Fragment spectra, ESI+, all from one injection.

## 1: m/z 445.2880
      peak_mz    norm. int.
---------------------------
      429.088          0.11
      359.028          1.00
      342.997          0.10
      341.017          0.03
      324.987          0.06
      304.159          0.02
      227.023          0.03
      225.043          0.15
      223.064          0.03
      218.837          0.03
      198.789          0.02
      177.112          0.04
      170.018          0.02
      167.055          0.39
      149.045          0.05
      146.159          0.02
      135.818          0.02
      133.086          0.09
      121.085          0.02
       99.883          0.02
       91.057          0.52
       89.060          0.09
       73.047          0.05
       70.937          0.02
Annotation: Likely siloxane background ion. Confidence 0.95. Elutes at 13.2 min.

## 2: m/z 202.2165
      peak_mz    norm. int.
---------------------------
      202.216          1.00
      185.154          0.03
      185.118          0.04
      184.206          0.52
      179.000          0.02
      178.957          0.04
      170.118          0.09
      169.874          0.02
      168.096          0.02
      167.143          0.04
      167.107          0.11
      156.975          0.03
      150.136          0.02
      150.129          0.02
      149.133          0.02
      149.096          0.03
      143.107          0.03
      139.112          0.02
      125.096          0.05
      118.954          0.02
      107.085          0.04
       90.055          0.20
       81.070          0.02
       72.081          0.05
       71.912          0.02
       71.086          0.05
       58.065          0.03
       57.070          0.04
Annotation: Ion formula probably C12H28NO+. Confidence 0.86. Elutes at 13.3 min.
Peaks:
- 57.070 = C4H9+
- 58.065 = C3H8N+
- 71.086 = C5H11+
- 72.081 = C4H10N+
- 81.070 = C6H9+
- 184.206 = C12H26N+
- 202.216 = C12H28NO+ (precursor)

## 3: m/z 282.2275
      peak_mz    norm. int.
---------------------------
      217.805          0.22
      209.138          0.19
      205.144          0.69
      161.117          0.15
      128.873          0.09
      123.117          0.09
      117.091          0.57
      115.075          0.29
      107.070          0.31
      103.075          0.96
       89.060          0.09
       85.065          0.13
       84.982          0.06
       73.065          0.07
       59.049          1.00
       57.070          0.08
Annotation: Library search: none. No formula scored well. By mass alone: 107.070 C4H11O3+, 73.065 C4H9O+, 59.049 C3H7O+, 57.070 C4H9+. Elutes at 13.4 min.

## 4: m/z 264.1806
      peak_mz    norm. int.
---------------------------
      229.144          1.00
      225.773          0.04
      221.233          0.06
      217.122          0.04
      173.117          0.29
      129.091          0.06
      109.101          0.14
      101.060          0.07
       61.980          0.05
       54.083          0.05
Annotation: Tentatively the lipid MG 9:1;O (C12H22O5, [M+NH4]+). Confidence 0.70. Elutes at 13.4 min.
Peaks:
- 101.060 = C5H9O2+
- 109.101 = C8H13+
- 129.091 = C7H13O2+
- 173.117 = C9H17O3+
- 229.144 = C12H21O4+

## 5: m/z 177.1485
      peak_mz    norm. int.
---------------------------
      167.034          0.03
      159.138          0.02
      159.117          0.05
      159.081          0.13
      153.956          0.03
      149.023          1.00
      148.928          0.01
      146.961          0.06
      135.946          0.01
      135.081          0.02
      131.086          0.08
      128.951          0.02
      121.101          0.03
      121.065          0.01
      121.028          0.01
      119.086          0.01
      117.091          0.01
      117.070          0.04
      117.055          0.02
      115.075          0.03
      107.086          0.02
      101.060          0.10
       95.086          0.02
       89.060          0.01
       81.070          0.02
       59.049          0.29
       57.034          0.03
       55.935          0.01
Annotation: Composition C9H21O3+; not identified further. This scan alone may not settle the call. Much of the strong signal is not assigned to this ion. Elutes at 13.4 min.

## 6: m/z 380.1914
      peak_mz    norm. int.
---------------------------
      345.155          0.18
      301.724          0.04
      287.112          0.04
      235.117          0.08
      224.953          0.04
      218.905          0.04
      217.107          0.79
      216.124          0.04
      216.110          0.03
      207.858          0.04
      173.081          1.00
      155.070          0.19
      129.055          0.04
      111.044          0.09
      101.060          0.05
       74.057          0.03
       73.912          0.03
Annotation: [M+NH4]+ of C16H26O9, probably O=C(O)CCCCC(=O)OCCOCCOC(=O)CCCCC(=O)O. Class: Carboxylic acids and derivatives. Confidence 0.78. Elutes at 13.5 min.
Peaks:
- 101.060 = C5H9O2+ (piece *CCCCC(=O)O)
- 111.044 = C6H7O2+
- 129.055 = C6H9O3+ (piece *C(=O)CCCCC(=O)O)
- 155.070 = C8H11O3+
- 173.081 = C8H13O4+ (piece *CCOC(=O)CCCCC(=O)O)
- 216.124 = C10H18NO4+
- 217.107 = C10H17O5+ (piece *CCOCCOC(=O)CCCCC(=O)O)
- 235.117 = C10H19O6+ (piece *OCCOCCOC(=O)CCCCC(=O)O)
- 345.155 = C16H25O8+
Possible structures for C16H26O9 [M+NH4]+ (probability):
- 0.78 O=C(O)CCCCC(=O)OCCOCCOC(=O)CCCCC(=O)O
- 0.22 none of these

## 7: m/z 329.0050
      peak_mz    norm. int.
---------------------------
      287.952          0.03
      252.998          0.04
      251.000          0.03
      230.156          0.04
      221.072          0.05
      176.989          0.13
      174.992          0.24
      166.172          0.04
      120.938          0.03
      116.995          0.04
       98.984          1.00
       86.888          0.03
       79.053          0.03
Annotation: Ion formula probably C9H19Cl3O4P+. What was isolated is the M+2 isotope of that ion. Confidence 0.71. Elutes at 13.5 min.

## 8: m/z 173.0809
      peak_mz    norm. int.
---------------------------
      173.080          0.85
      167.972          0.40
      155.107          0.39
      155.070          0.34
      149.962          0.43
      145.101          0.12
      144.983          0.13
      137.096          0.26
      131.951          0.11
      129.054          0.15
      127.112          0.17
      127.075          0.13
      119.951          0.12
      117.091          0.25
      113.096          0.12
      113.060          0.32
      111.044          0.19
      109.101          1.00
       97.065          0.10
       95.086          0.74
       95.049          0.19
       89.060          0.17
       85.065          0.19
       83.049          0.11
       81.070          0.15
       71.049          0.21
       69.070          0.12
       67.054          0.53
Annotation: Composition C8H13O4+; not identified further. Confidence 0.99. Elutes at 13.5 min.
Peaks:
- 67.054 = C5H7+
- 69.070 = C5H9+
- 71.049 = C4H7O+
- 81.070 = C6H9+
- 83.049 = C5H7O+
- 85.065 = C5H9O+
- 89.060 = C4H9O2+
- 95.049 = C6H7O+
- 95.086 = C7H11+
- 97.065 = C6H9O+
- 111.044 = C6H7O2+
- 113.060 = C6H9O2+
- 117.091 = C6H13O2+
- 127.075 = C7H11O2+
- 129.054 = C6H9O3+
- 155.070 = C8H11O3+
- 173.080 = C8H13O4+ (precursor)

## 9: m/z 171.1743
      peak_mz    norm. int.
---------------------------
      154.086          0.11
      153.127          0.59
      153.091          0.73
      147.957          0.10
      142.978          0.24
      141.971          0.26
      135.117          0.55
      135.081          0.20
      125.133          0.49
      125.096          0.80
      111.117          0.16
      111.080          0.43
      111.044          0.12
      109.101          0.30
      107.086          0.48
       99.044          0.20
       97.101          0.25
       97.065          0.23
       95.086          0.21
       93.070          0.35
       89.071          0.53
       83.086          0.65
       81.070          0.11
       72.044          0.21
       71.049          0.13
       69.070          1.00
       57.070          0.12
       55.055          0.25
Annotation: Likely formula C11H22O ([M+H]+, ion C11H23O+). Elutes at 13.5 min.

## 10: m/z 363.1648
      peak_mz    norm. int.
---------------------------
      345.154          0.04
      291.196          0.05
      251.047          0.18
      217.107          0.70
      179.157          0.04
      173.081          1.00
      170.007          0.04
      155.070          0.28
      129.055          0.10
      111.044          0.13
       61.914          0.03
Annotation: [M+H]+ of C16H26O9; best candidate, uncertain: O=C(O)CCCCC(=O)OCCOCCOC(=O)CCCCC(=O)O. Class: Carboxylic acids and derivatives. Confidence 0.54. Elutes at 13.5 min.
Peaks:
- 111.044 = C6H7O2+
- 129.055 = C6H9O3+
- 155.070 = C8H11O3+
- 173.081 = C8H13O4+
- 217.107 = C10H17O5+
- 345.154 = C16H25O8+
Possible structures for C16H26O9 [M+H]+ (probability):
- 0.54 O=C(O)CCCCC(=O)OCCOCCOC(=O)CCCCC(=O)O
- 0.46 none of these

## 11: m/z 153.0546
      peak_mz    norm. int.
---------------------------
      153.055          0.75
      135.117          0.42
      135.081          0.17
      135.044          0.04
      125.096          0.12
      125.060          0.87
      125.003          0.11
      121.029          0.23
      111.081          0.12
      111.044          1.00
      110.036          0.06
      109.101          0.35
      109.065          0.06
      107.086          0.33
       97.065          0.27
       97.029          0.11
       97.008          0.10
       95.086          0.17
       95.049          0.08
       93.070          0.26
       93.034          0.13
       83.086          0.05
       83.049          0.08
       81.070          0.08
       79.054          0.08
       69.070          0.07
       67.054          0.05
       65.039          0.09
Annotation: Likely formula C8H8O3 ([M+H]+, ion C8H9O3+). Confidence 0.75. Elutes at 13.5 min.
Peaks:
- 65.039 = C5H5+
- 67.054 = C5H7+
- 69.070 = C5H9+
- 79.054 = C6H7+
- 81.070 = C6H9+
- 83.049 = C5H7O+
- 93.034 = C6H5O+
- 95.049 = C6H7O+
- 97.029 = C5H5O2+
- 97.065 = C6H9O+
- 109.065 = C7H9O+
- 111.044 = C6H7O2+
- 121.029 = C7H5O2+
- 125.060 = C7H9O2+
- 153.055 = C8H9O3+ (precursor)

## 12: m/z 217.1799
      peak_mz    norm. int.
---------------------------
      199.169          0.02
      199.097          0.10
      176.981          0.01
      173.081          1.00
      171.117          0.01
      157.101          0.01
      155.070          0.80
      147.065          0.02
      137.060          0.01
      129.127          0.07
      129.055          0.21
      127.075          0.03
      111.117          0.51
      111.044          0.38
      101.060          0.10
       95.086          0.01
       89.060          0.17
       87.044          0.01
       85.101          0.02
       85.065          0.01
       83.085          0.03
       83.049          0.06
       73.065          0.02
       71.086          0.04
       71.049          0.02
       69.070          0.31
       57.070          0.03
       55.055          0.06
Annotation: Likely formula C12H24O3 ([M+H]+, ion C12H25O3+). Elutes at 13.5 min.

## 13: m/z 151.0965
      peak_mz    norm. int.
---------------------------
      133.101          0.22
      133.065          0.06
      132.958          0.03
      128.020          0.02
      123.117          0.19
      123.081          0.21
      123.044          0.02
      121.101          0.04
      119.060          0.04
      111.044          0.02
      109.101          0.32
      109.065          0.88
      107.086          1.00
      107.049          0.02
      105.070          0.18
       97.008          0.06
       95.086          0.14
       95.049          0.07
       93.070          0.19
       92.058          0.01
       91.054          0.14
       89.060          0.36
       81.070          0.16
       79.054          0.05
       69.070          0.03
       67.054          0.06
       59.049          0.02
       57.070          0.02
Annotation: Likely formula C6H14O4 ([M+H]+, ion C6H15O4+). Much of the strong signal is not assigned to this ion. Elutes at 13.6 min.

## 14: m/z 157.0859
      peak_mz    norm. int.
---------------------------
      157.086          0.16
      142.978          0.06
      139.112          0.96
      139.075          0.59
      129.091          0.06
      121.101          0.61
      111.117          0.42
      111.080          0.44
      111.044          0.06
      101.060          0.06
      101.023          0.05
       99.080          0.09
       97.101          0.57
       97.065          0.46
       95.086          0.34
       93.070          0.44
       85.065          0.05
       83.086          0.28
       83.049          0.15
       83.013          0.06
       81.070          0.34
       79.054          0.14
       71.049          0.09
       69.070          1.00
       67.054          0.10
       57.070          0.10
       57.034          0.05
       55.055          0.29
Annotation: Likely formula C8H12O3 ([M+H]+, ion C8H13O3+). Confidence 0.76. Elutes at 13.6 min.
Peaks:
- 55.055 = C4H7+
- 57.034 = C3H5O+
- 57.070 = C4H9+
- 67.054 = C5H7+
- 69.070 = C5H9+
- 71.049 = C4H7O+
- 79.054 = C6H7+
- 81.070 = C6H9+
- 83.013 = C4H3O2+
- 83.049 = C5H7O+
- 83.086 = C6H11+
- 85.065 = C5H9O+
- 93.070 = C7H9+
- 95.086 = C7H11+
- 97.065 = C6H9O+
- 99.080 = C6H11O+
- 101.023 = C4H5O3+
- 101.060 = C5H9O2+
- 111.044 = C6H7O2+
- 111.080 = C7H11O+
- 129.091 = C7H13O2+
- 139.075 = C8H11O2+
- 157.086 = C8H13O3+ (precursor)

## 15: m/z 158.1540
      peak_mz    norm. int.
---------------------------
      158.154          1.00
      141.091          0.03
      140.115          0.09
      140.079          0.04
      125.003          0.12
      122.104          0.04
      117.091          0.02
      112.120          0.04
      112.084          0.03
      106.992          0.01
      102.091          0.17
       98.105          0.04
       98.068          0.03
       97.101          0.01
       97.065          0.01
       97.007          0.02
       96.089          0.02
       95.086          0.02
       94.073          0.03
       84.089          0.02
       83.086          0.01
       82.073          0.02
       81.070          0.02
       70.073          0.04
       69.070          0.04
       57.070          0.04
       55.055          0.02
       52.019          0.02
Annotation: Likely formula C9H19NO ([M+H]+, ion C9H20NO+). Elutes at 13.6 min.

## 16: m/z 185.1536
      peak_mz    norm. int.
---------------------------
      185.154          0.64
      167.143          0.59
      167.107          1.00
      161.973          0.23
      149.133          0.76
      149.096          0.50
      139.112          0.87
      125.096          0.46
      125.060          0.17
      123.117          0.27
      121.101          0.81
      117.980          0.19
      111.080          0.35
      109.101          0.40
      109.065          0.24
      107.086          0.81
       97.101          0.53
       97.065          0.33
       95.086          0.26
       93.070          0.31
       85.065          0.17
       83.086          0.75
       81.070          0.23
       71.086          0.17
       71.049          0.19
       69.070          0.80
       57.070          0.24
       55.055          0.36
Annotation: Composition C11H21O2+; not identified further. Confidence 1.00. Elutes at 13.6 min.
Peaks:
- 55.055 = C4H7+
- 57.070 = C4H9+
- 69.070 = C5H9+
- 71.049 = C4H7O+
- 71.086 = C5H11+
- 81.070 = C6H9+
- 83.086 = C6H11+
- 85.065 = C5H9O+
- 93.070 = C7H9+
- 95.086 = C7H11+
- 97.065 = C6H9O+
- 97.101 = C7H13+
- 107.086 = C8H11+
- 109.101 = C8H13+
- 111.080 = C7H11O+
- 121.101 = C9H13+
- 123.117 = C9H15+
- 125.096 = C8H13O+
- 139.112 = C9H15O+
- 149.133 = C11H17+
- 167.143 = C11H19O+
- 185.154 = C11H21O2+ (precursor)

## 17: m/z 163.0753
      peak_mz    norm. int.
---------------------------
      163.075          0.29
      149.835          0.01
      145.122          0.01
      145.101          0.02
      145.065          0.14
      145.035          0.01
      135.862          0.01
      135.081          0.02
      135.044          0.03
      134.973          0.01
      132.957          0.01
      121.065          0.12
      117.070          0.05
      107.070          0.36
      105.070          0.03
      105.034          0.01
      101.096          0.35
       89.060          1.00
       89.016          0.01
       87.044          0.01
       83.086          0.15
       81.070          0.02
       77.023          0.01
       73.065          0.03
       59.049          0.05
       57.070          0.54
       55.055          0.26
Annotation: Composition C10H11O2+; not identified further. Elutes at 13.6 min.

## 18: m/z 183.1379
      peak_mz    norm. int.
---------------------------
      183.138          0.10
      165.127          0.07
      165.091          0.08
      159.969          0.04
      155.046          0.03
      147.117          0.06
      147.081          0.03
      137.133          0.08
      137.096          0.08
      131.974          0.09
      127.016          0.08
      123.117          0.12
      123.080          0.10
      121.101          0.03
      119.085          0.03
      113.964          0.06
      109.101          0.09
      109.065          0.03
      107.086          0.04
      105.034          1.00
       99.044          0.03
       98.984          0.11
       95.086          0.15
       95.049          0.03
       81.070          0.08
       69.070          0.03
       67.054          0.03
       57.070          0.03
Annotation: Likely formula C11H18O2 ([M+H]+, ion C11H19O2+). Much of the strong signal is not assigned to this ion. Elutes at 13.7 min.

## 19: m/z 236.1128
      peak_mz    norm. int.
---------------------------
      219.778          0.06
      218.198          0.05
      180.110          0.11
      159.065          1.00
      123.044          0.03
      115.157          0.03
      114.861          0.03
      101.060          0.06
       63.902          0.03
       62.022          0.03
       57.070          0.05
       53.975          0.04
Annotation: Tentatively triacetin, CC(=O)OCC(COC(C)=O)OC(C)=O or a related isomer (C9H14O6, [M+NH4]+). Confidence 0.63. Elutes at 13.7 min.
Peaks:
- 57.070 = C4H9+
- 101.060 = C5H9O2+
- 159.065 = C7H11O4+
Possible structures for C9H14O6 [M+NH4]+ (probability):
- 0.39 triacetin, CC(=O)OCC(COC(C)=O)OC(C)=O
- 0.08 1,1-diacetyloxypropan-2-yl acetate, CC(=O)OC(C)C(OC(C)=O)OC(C)=O
- 0.53 none of these

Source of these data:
Method: laboratory 24
Run type: blank
Study: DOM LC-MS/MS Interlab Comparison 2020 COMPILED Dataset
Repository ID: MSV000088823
